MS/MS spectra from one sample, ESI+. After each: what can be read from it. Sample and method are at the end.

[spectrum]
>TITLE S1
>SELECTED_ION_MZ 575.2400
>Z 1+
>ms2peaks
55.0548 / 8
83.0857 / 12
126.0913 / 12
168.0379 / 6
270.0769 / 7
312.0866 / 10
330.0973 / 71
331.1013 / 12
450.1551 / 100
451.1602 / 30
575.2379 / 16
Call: Fragments with one fitting formula: 83.0857 C6H11+, 55.0548 C4H7+. Retention time: 4.3 min.

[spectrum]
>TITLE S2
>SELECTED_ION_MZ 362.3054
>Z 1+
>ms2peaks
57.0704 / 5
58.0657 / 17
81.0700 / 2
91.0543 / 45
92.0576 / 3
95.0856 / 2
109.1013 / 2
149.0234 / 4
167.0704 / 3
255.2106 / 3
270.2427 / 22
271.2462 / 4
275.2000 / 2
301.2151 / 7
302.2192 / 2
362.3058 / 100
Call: [M]+ of C23H40NO2; probably C[N+](C)(CCCCCCCCCCCCCC(=O)O)Cc1ccccc1 or a near isomer. Likely class: Benzene and substituted derivatives. Confidence 0.74. Retention time: 4.3 min.
Peaks: 57.0704 = C4H9+ | 58.0657 = C3H8N+ | 81.0700 = C6H9+ | 91.0543 = C7H7+ | 95.0856 = C7H11+ | 109.1013 = C8H13+ | 270.2427 = C16H32NO2+ (C7H8 lost) | 275.2000 = C18H27O2+ (C5H13N lost) | 362.3058 = precursor
Ranked candidates for C23H40NO2 [M]+: C[N+](C)(CCCCCCCCCCCCCC(=O)O)Cc1ccccc1, p=0.74 | not listed, p=0.26

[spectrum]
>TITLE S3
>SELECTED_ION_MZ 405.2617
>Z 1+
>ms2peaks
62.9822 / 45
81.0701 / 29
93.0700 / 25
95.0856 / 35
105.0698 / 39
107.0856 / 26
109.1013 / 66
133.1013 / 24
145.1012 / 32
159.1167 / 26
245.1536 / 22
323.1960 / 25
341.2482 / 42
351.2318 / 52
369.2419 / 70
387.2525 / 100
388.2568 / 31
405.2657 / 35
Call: Ion formula probably C24H37O5+. Likely class: Steroids and steroid derivatives. Confidence 0.55. Retention time: 4.1 min.
Peaks: 81.0701 = C6H9+ | 93.0700 = C7H9+ | 95.0856 = C7H11+ | 105.0698 = C8H9+ | 107.0856 = C8H11+ | 109.1013 = C8H13+ | 133.1013 = C10H13+ | 145.1012 = C11H13+ | 159.1167 = C12H15+ | 245.1536 = C16H21O2+ | 341.2482 = C23H33O2+ (CH2O2 + H2O lost) | 351.2318 = C24H31O2+ (3 H2O lost) | 369.2419 = C24H33O3+ (2 H2O lost) | 387.2525 = C24H35O4+ (H2O lost) | 405.2657 = precursor
Ranked candidates for C24H36O5 [M+H]+: 2beta,3beta-Dihydroxy-6-oxo-5alpha-chol-7-en-24-oic acid, CC(CCC(=O)O)C1CCC2C3=CC(=O)C4CC(O)C(O)CC4(C)C3CCC21C, p=0.07 | 3a-7,12-diketo-cholanic-acid, CC(CCC(=O)O)C1CCC2C3C(=O)CC4CC(O)CCC4(C)C3CC(=O)C12C, p=0.04 | not listed, p=0.89

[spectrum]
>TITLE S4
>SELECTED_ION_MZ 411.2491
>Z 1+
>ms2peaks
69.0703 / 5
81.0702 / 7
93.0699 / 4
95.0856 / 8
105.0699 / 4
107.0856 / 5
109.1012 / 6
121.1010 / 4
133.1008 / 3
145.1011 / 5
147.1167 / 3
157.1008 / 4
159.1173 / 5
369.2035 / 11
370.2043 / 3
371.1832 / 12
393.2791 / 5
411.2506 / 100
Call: Ion C24H36NaO4+, likely [M+Na]+ of C24H36O4; structure open. Confidence 0.76. Retention time: 4.2 min.
Peaks: 69.0703 = C5H9+ | 81.0702 = C6H9+ | 93.0699 = C7H9+ | 95.0856 = C7H11+ | 105.0699 = C8H9+ | 107.0856 = C8H11+ | 109.1012 = C8H13+ | 121.1010 = C9H13+ | 133.1008 = C10H13+ | 145.1011 = C11H13+ | 147.1167 = C11H15+ | 157.1008 = C12H13+ | 159.1173 = C12H15+ | 369.2035 = C21H30NaO4+ (C3H6 lost) | 411.2506 = precursor

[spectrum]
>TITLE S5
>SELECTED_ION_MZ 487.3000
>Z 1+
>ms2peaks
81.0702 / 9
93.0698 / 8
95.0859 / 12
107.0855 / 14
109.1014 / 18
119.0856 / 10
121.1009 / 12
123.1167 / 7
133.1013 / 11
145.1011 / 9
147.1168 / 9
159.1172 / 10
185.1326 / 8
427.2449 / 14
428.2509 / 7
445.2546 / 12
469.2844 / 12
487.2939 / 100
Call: Precursor loses C3H6 to 445.2546. Fragments with one fitting formula: 159.1172 C12H15+, 147.1168 C11H15+, 145.1011 C11H13+, 133.1013 C10H13+, 123.1167 C9H15+, 121.1009 C9H13+, 119.0856 C9H11+, 109.1014 C8H13+, 107.0855 C8H11+, 95.0859 C7H11+, 93.0698 C7H9+, 81.0702 C6H9+. Candidate ion formulas, none certain: C36H39O+ (95% of fragment height). Retention time: 4.2 min.

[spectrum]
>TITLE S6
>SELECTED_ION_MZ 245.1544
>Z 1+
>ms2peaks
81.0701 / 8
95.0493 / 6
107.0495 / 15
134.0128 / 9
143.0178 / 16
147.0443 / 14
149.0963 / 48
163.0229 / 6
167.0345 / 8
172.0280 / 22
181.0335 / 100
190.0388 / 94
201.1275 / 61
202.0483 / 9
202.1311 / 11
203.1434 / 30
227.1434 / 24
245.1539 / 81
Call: Ion formula probably C16H21O2+. A better scan would help confirm this. Retention time: 4.3 min.

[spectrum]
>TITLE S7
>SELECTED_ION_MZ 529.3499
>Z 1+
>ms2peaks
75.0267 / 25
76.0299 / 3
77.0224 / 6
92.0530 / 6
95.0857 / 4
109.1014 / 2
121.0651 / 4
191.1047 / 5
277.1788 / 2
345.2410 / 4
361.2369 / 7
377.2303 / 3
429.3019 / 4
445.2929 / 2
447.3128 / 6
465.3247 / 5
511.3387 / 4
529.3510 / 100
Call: Ion formula probably C32H49O6+. A better scan would help confirm this. Retention time: 4.2 min.

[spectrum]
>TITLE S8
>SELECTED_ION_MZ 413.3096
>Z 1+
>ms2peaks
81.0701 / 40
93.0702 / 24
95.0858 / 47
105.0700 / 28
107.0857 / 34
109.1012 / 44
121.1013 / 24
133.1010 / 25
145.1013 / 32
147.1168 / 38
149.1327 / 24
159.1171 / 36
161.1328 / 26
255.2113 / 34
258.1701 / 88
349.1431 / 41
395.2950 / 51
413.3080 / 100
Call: Fragments with one fitting formula: 161.1328 C12H17+, 159.1171 C12H15+, 149.1327 C11H17+, 147.1168 C11H15+, 145.1013 C11H13+, 133.1010 C10H13+, 121.1013 C9H13+, 109.1012 C8H13+, 107.0857 C8H11+, 105.0700 C8H9+, 95.0858 C7H11+, 93.0702 C7H9+, 81.0701 C6H9+. Retention time: 4.2 min.

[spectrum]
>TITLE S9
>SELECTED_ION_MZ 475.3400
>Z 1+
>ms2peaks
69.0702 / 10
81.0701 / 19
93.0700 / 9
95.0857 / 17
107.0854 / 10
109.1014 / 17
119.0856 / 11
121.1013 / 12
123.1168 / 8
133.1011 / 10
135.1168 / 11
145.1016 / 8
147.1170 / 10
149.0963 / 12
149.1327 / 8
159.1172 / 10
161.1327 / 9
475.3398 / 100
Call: Ion formula probably C29H47O5+. Confidence 0.76. Retention time: 4.4 min.
Peaks: 69.0702 = C5H9+ | 81.0701 = C6H9+ | 93.0700 = C7H9+ | 95.0857 = C7H11+ | 107.0854 = C8H11+ | 109.1014 = C8H13+ | 119.0856 = C9H11+ | 121.1013 = C9H13+ | 123.1168 = C9H15+ | 133.1011 = C10H13+ | 135.1168 = C10H15+ | 145.1016 = C11H13+ | 147.1170 = C11H15+ | 149.0963 = C10H13O+ | 149.1327 = C11H17+ | 159.1172 = C12H15+ | 161.1327 = C12H17+ | 475.3398 = precursor

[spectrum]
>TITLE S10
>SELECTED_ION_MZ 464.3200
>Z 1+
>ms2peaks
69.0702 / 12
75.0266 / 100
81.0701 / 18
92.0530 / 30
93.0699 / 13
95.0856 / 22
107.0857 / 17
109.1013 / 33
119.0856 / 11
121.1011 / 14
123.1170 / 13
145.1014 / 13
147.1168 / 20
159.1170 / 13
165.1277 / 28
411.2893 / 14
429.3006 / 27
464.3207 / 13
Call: Ion formula probably C27H46NO3S+. A better scan would help confirm this. Confidence 0.84. Retention time: 4.2 min.
Peaks: 69.0702 = C5H9+ | 75.0266 = C3H7S+ | 81.0701 = C6H9+ | 92.0530 = C3H10NS+ | 93.0699 = C7H9+ | 95.0856 = C7H11+ | 107.0857 = C8H11+ | 109.1013 = C8H13+ | 119.0856 = C9H11+ | 121.1011 = C9H13+ | 123.1170 = C9H15+ | 145.1014 = C11H13+ | 147.1168 = C11H15+ | 159.1170 = C12H15+ | 165.1277 = C11H17O+ | 464.3207 = precursor

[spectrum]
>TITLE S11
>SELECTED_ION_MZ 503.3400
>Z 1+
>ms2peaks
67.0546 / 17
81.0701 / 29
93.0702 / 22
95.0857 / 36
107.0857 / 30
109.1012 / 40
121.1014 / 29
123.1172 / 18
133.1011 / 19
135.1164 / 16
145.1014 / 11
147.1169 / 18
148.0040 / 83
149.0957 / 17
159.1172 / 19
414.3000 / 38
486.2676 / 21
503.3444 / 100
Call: Fragments with one fitting formula: 159.1172 C12H15+, 147.1169 C11H15+, 145.1014 C11H13+, 135.1164 C10H15+, 133.1011 C10H13+, 123.1172 C9H15+, 121.1014 C9H13+, 109.1012 C8H13+, 107.0857 C8H11+, 95.0857 C7H11+, 93.0702 C7H9+, 81.0701 C6H9+, 67.0546 C5H7+. Retention time: 4.4 min.

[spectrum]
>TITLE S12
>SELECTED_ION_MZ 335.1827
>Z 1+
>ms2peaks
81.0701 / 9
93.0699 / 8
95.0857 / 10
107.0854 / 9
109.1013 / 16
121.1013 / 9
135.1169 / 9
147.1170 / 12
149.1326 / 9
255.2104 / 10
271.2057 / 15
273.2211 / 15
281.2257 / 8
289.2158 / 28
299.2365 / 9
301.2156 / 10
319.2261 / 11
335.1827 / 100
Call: Ion formula probably C17H28NaO5+. Confidence 0.50. Retention time: 4.4 min.
Peaks: 81.0701 = C6H9+ | 93.0699 = C7H9+ | 95.0857 = C7H11+ | 107.0854 = C8H11+ | 109.1013 = C8H13+ | 121.1013 = C9H13+ | 135.1169 = C10H15+ | 147.1170 = C11H15+ | 149.1326 = C11H17+ | 335.1827 = precursor

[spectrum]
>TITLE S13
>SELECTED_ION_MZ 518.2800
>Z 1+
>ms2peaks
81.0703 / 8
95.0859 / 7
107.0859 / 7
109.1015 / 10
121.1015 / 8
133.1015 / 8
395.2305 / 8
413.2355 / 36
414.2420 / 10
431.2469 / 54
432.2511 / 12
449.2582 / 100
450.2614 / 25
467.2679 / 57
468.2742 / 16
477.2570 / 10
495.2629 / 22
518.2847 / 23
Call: Ion formula probably C21H44NO13+. The call may need more than this one scan. Retention time: 4.3 min.

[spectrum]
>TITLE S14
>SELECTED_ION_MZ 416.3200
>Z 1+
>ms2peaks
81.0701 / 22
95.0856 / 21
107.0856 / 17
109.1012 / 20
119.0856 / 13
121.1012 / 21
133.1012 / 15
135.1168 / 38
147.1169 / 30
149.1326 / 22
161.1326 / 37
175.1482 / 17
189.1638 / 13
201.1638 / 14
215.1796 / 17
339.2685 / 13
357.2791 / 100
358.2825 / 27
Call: Fragments with one fitting formula: 161.1326 C12H17+, 149.1326 C11H17+, 147.1169 C11H15+, 135.1168 C10H15+, 133.1012 C10H13+, 121.1012 C9H13+, 119.0856 C9H11+, 109.1012 C8H13+, 107.0856 C8H11+, 95.0856 C7H11+, 81.0701 C6H9+. Retention time: 4.4 min.

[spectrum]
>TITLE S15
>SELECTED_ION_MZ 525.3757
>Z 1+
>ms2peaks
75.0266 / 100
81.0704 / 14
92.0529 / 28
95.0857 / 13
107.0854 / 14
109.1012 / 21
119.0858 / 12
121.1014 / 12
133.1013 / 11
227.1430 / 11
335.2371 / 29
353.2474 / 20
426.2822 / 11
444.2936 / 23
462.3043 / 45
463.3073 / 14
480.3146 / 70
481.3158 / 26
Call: Fragments with one fitting formula: 133.1013 C10H13+, 121.1014 C9H13+, 119.0858 C9H11+, 109.1012 C8H13+, 107.0854 C8H11+, 95.0857 C7H11+, 81.0704 C6H9+. Retention time: 4.2 min.

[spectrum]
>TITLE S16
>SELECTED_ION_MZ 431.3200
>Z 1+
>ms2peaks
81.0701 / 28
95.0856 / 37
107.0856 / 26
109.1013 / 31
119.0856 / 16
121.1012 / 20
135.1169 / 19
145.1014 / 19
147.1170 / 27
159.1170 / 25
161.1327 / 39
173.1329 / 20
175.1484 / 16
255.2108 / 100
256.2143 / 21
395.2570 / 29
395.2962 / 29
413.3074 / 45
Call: Fragments with one fitting formula: 173.1329 C13H17+, 161.1327 C12H17+, 159.1170 C12H15+, 147.1170 C11H15+, 145.1014 C11H13+, 135.1169 C10H15+, 121.1012 C9H13+, 119.0856 C9H11+, 109.1013 C8H13+, 107.0856 C8H11+, 95.0856 C7H11+, 81.0701 C6H9+. Candidate ion formulas, none certain: C24H47O4S+ (81% of fragment height). Retention time: 4.2 min.

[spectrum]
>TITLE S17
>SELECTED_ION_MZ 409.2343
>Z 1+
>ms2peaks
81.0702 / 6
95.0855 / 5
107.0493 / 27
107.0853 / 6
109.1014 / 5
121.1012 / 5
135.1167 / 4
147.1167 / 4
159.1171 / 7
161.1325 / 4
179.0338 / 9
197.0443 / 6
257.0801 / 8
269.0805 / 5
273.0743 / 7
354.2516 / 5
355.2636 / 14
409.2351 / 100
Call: Ion formula probably C24H34NaO4+. Another ion of the same compound would help confirm this. Confidence 0.74. Retention time: 4.2 min.
Peaks: 81.0702 = C6H9+ | 95.0855 = C7H11+ | 107.0493 = C7H7O+ | 107.0853 = C8H11+ | 109.1014 = C8H13+ | 121.1012 = C9H13+ | 135.1167 = C10H15+ | 147.1167 = C11H15+ | 159.1171 = C12H15+ | 161.1325 = C12H17+ | 179.0338 = C9H7O4+ | 409.2351 = precursor

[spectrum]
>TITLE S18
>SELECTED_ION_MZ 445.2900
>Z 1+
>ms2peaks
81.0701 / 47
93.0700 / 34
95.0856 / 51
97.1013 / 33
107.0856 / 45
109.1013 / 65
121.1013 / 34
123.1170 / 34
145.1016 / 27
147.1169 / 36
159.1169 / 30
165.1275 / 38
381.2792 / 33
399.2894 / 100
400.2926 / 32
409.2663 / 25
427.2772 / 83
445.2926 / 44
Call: Fragments with one fitting formula: 159.1169 C12H15+, 147.1169 C11H15+, 145.1016 C11H13+, 123.1170 C9H15+, 121.1013 C9H13+, 109.1013 C8H13+, 107.0856 C8H11+, 97.1013 C7H13+, 95.0856 C7H11+, 93.0700 C7H9+, 81.0701 C6H9+. Retention time: 4.3 min.

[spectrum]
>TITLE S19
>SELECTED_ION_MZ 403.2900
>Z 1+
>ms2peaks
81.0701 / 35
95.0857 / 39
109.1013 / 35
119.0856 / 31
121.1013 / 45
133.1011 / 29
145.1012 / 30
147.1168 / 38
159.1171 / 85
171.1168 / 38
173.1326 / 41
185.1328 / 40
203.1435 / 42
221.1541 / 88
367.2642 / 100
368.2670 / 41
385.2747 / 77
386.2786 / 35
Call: Fragments with one fitting formula: 173.1326 C13H17+, 171.1168 C13H15+, 159.1171 C12H15+, 147.1168 C11H15+, 145.1012 C11H13+, 133.1011 C10H13+, 121.1013 C9H13+, 119.0856 C9H11+, 109.1013 C8H13+, 95.0857 C7H11+, 81.0701 C6H9+. Retention time: 4.3 min.

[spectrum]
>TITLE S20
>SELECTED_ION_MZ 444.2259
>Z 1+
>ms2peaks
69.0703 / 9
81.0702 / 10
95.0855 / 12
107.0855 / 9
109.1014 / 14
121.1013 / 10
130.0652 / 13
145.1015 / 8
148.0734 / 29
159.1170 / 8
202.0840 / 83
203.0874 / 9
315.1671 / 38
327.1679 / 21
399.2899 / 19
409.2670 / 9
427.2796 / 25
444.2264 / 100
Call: Ion formula probably C25H31N3NaO3+. A better scan would help confirm this. Confidence 0.86. Retention time: 4.2 min.
Peaks: 69.0703 = C5H9+ | 81.0702 = C6H9+ | 95.0855 = C7H11+ | 107.0855 = C8H11+ | 109.1014 = C8H13+ | 121.1013 = C9H13+ | 130.0652 = C9H8N+ | 145.1015 = C11H13+ | 148.0734 = C7H11NNaO+ | 159.1170 = C12H15+ | 202.0840 = C10H13NNaO2+ | 315.1671 = C16H24N2NaO3+ | 327.1679 = C17H24N2NaO3+ | 444.2264 = precursor

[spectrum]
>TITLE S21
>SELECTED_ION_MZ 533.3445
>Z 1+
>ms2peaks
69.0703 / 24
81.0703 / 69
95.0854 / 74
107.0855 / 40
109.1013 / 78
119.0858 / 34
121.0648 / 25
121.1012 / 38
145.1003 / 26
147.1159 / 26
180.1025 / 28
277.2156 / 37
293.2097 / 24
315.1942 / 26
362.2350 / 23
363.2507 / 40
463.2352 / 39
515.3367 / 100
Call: Fragments with one fitting formula: 121.1012 C9H13+, 119.0858 C9H11+, 109.1013 C8H13+, 107.0855 C8H11+, 95.0854 C7H11+, 81.0703 C6H9+, 69.0703 C5H9+. Retention time: 4.2 min.

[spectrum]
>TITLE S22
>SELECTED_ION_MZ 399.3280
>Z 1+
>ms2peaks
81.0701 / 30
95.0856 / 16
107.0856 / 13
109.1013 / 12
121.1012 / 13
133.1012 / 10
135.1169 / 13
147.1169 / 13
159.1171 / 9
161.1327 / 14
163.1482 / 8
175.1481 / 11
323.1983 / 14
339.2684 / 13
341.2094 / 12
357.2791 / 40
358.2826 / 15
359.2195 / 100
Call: Ion formula probably C27H43O2+. A better scan would help confirm this. Confidence 0.62. Retention time: 4.4 min.
Peaks: 81.0701 = C6H9+ | 95.0856 = C7H11+ | 107.0856 = C8H11+ | 109.1013 = C8H13+ | 121.1012 = C9H13+ | 133.1012 = C10H13+ | 135.1169 = C10H15+ | 147.1169 = C11H15+ | 159.1171 = C12H15+ | 161.1327 = C12H17+ | 163.1482 = C12H19+ | 175.1481 = C13H19+ | 339.2684 = C24H35O+ (C3H8O lost) | 357.2791 = C24H37O2+ (C3H6 lost)
Ranked candidates for C27H42O2 [M+H]+: C=C(CCCC(C)C)C1CCC2C3=CC(O)C4CC(=O)CCC4(C)C3CCC12C, p=0.09 | 9,10-seco-5,7,10(19),22-cholestatetraene-1,3-diol, C=C1C(=CC=C2CCCC3(C)C2CCC3C(C)C=CCC(C)C)CC(O)CC1O, p=0.03 | not listed, p=0.88

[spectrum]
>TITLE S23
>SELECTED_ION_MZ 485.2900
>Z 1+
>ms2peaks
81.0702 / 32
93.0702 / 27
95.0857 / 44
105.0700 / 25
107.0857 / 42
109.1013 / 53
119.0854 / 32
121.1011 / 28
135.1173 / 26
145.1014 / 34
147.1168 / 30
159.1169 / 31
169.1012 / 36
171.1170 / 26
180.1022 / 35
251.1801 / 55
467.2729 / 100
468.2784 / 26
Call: Fragments with one fitting formula: 171.1170 C13H15+, 169.1012 C13H13+, 159.1169 C12H15+, 147.1168 C11H15+, 145.1014 C11H13+, 135.1173 C10H15+, 121.1011 C9H13+, 119.0854 C9H11+, 109.1013 C8H13+, 107.0857 C8H11+, 105.0700 C8H9+, 95.0857 C7H11+, 93.0702 C7H9+, 81.0702 C6H9+. Retention time: 4.3 min.

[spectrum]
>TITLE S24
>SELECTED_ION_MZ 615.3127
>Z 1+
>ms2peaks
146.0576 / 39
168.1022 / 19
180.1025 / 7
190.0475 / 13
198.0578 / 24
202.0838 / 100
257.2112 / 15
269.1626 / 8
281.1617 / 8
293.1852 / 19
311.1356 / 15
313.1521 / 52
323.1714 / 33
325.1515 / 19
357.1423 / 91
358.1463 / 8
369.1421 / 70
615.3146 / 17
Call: Ion C33H44N4NaO6+, likely [M+Na]+ of C33H44N4O6; structure open. Likely class: Tetrapyrroles and derivatives. Confidence 0.77. Retention time: 4.4 min.
Peaks: 146.0576 = C7H9NNaO+ | 168.1022 = C9H14NO2+ | 180.1025 = C10H14NO2+ | 190.0475 = C8H9NNaO3+ | 202.0838 = C10H13NNaO2+ | 257.2112 = C15H29O3+ | 357.1423 = C17H22N2NaO5+ | 369.1421 = C18H22N2NaO5+ | 615.3146 = precursor
Ranked candidates for C33H44N4O6 [M+Na]+: C=CC1=C(C)C(Cc2[nH]c(CC3=C(CCC(=O)O)C(C)C(=CC4NC(=O)C(C)C4CC)N3)c(CCC(=O)O)c2C)NC1=O, p=0.23 | not listed, p=0.77

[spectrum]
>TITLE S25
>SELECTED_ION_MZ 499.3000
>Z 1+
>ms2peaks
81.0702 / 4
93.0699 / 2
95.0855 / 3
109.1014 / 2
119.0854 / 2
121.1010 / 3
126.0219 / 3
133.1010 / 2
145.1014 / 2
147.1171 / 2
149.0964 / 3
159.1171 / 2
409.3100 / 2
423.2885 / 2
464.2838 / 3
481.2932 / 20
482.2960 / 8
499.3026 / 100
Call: Ion C28H44NaO6+, likely [M+Na]+ of C28H44O6; structure open. Confidence 0.87. Retention time: 4.3 min.
Peaks: 81.0702 = C6H9+ | 93.0699 = C7H9+ | 95.0855 = C7H11+ | 109.1014 = C8H13+ | 119.0854 = C9H11+ | 121.1010 = C9H13+ | 133.1010 = C10H13+ | 145.1014 = C11H13+ | 147.1171 = C11H15+ | 149.0964 = C10H13O+ | 159.1171 = C12H15+ | 481.2932 = C28H42NaO5+ (H2O lost) | 499.3026 = precursor

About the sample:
Species: Rattus norvegicus
MS platform: Q Exactive
Preparation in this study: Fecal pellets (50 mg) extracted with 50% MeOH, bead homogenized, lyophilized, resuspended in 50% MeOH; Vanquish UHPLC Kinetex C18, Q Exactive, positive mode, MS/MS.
Material: feces
Study: ONR RatStudy
